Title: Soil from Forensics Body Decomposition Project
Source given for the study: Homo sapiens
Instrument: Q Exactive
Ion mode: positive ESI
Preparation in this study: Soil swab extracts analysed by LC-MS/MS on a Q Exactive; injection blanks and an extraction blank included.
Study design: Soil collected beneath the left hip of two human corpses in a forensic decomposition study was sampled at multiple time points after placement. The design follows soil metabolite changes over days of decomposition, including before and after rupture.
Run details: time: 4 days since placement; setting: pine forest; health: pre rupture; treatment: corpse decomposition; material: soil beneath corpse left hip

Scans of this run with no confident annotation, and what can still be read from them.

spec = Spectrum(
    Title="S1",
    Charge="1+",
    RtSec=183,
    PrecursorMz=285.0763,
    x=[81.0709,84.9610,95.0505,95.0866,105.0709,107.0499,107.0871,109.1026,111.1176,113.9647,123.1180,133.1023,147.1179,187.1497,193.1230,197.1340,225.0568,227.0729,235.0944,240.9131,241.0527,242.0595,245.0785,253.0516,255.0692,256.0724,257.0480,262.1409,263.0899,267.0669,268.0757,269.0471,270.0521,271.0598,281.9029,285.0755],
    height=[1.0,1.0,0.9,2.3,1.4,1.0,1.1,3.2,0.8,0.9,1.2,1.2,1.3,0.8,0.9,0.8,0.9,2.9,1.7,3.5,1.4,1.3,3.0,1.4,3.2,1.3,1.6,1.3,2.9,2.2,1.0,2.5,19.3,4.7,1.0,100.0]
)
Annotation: Composition C16H13O5+; not identified further.

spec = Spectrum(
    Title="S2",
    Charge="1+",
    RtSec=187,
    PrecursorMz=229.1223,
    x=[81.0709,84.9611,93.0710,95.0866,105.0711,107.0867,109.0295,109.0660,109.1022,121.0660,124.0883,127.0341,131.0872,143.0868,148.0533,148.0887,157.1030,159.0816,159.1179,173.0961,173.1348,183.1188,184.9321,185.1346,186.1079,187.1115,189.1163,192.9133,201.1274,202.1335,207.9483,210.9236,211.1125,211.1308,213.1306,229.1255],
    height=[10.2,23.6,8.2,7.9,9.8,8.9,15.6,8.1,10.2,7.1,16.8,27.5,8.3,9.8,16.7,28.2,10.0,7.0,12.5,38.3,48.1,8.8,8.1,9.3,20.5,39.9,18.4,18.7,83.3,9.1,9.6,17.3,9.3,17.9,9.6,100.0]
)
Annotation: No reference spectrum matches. No formula scored well. Losses from the precursor: H2O to 211.1125, CO to 201.1274, C2H2O to 187.1115.

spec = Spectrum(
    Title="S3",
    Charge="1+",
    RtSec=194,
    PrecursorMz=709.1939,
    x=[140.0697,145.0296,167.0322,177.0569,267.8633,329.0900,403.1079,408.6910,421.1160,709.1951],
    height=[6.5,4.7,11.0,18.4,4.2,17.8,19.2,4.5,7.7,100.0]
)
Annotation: Composition C30H38NaO18+; not identified further. A better scan would help confirm this.

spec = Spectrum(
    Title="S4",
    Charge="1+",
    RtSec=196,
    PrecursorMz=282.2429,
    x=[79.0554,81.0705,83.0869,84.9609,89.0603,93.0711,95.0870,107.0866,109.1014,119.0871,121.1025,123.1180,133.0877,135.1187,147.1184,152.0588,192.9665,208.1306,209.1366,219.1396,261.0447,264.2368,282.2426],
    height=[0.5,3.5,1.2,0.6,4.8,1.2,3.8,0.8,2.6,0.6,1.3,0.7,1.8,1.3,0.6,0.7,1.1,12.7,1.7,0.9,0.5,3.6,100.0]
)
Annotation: Best ion formula, uncertain: C17H32NO2+.

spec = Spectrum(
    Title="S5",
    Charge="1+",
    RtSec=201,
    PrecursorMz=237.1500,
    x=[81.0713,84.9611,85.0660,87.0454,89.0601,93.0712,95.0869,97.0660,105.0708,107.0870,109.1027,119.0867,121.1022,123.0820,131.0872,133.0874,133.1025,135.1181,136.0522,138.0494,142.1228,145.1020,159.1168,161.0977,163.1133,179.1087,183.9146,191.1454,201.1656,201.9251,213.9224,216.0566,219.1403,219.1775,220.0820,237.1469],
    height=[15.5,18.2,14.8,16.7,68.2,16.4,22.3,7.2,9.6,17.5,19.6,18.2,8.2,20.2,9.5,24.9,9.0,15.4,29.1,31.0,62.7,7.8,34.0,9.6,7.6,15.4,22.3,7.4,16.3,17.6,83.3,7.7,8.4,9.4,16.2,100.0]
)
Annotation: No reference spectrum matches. No formula scored well. Losses from the precursor: H2O to 219.1403. By mass alone: 159.1168 C12H15+, 145.1020 C11H13+, 89.0601 C4H9O2+.

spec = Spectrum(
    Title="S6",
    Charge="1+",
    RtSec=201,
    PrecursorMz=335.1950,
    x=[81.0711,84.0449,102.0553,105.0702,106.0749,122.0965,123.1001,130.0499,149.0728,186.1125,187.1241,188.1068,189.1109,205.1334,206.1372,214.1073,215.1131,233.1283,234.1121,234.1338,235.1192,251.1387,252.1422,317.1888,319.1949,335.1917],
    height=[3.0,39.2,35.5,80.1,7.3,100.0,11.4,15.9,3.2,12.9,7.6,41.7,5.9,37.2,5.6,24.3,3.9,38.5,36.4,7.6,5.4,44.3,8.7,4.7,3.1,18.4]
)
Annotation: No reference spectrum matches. Candidate ion formulas, none certain: C18H27N2O4+ (score 0.34, explains 78%). By mass alone: 130.0499 C5H8NO3+, 122.0965 C8H12N+, 105.0702 C8H9+, 102.0553 C4H8NO2+, 84.0449 C4H6NO+.

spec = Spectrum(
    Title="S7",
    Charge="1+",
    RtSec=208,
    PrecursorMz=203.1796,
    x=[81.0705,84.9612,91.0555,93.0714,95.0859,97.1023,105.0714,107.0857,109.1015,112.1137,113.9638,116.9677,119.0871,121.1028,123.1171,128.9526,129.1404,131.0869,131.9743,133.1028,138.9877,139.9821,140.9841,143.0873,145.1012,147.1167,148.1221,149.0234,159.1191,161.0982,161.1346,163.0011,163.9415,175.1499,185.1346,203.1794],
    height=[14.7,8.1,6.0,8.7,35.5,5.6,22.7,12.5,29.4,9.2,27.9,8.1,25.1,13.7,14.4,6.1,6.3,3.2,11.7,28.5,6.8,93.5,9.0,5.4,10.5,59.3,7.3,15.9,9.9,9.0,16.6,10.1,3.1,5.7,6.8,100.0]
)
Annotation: Best ion formula, uncertain: C15H23+. The call may need more than this one scan.

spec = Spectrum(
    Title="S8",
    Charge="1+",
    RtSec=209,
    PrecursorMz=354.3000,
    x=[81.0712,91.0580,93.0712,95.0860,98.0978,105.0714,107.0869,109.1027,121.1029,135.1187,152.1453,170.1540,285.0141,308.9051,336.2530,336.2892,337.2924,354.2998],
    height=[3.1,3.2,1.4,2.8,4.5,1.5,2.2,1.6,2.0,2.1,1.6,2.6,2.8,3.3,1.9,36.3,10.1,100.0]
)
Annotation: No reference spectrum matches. Candidate ion formulas, none certain: C21H40NO3+ (score 0.80, explains 27%). Top candidate: [M+H]+ of C21H39NO3. Under C21H40NO3+: fragment formulas: 336.2892 C21H38NO2+, 170.1540 C10H20NO+, 95.0860 C7H11+. Losses from the precursor: H2O to 336.2892.

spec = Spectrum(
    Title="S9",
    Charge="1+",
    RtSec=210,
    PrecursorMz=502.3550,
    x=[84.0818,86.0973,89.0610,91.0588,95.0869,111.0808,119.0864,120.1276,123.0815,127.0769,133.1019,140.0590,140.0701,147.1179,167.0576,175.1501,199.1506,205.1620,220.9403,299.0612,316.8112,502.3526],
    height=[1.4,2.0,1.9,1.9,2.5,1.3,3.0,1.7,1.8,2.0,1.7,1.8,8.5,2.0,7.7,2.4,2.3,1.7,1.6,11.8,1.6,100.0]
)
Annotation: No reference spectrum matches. No formula scored well. By mass alone: 133.1019 C10H13+, 111.0808 C7H11O+.

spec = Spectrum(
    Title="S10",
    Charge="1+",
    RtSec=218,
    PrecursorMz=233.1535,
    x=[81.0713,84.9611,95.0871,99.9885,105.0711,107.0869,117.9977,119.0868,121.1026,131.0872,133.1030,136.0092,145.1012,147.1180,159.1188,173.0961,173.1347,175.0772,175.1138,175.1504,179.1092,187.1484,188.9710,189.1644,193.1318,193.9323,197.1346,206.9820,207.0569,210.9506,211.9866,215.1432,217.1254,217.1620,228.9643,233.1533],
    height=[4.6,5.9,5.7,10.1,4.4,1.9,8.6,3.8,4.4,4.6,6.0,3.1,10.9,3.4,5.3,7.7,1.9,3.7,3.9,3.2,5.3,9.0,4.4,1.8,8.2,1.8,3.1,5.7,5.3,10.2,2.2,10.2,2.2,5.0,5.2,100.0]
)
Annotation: Best ion formula, uncertain: C15H21O2+.

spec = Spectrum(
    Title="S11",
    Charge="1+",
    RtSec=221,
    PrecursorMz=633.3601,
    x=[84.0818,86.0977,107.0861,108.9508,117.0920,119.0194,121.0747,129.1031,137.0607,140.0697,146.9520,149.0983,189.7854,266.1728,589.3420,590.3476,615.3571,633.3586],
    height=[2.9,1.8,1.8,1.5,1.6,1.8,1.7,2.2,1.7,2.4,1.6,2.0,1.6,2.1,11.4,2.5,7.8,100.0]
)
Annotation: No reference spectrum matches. No formula scored well. By mass alone: 129.1031 C6H13N2O+, 107.0861 C8H11+.

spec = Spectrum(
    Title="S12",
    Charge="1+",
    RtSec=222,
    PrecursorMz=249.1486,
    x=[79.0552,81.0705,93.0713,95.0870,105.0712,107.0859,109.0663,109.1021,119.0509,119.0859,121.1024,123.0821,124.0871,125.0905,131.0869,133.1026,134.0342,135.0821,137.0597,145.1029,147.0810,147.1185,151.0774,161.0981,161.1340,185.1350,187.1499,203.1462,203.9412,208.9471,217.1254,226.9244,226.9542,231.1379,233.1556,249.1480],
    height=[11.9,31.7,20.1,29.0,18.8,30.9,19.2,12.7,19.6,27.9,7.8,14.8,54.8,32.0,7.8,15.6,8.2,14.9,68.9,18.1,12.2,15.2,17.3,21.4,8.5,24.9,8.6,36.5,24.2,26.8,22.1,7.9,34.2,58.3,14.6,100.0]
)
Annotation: Composition C15H21O3+; not identified further. A better scan would help confirm this.

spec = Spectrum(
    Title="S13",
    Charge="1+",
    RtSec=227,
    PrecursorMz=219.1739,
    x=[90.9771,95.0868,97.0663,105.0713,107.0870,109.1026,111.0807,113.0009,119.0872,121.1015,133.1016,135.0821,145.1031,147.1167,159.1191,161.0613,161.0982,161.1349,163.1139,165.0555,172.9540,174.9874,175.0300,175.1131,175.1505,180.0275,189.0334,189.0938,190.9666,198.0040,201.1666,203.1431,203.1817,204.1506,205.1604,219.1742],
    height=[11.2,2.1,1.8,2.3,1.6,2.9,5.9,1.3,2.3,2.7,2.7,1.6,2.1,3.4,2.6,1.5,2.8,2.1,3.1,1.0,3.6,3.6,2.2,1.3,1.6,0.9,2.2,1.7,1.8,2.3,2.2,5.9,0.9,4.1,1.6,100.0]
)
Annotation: Composition C15H23O+; not identified further.

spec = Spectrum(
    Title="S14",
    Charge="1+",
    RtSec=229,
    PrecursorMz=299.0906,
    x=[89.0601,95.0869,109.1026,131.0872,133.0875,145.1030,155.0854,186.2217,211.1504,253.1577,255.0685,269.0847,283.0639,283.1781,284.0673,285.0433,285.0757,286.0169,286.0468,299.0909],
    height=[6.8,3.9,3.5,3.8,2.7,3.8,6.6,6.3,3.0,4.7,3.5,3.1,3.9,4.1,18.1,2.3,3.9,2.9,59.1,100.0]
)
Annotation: Composition C17H15O5+; not identified further.

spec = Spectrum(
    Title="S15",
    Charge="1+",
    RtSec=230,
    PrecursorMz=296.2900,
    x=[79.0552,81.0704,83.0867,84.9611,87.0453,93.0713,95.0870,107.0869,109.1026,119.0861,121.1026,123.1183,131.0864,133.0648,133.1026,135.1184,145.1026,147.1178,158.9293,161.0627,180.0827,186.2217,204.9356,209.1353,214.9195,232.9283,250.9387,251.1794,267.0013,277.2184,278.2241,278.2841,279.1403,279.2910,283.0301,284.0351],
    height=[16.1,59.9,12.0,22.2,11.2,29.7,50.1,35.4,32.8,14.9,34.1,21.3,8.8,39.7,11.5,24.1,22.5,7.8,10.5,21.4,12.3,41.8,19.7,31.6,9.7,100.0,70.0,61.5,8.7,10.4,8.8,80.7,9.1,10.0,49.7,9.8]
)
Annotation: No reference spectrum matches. No formula scored well. By mass alone: 81.0704 C6H9+.

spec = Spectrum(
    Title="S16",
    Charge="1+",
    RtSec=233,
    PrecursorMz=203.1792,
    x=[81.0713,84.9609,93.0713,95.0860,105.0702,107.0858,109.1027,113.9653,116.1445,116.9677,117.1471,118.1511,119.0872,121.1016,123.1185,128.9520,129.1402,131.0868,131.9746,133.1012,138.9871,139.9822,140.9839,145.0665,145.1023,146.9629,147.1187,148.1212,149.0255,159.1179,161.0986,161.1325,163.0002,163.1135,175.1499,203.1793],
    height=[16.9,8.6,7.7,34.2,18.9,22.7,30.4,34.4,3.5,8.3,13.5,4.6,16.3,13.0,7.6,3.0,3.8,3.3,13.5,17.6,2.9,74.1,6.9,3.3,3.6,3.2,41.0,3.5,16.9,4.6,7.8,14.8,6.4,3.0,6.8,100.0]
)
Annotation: Best ion formula, uncertain: C15H23+. The call may need more than this one scan.
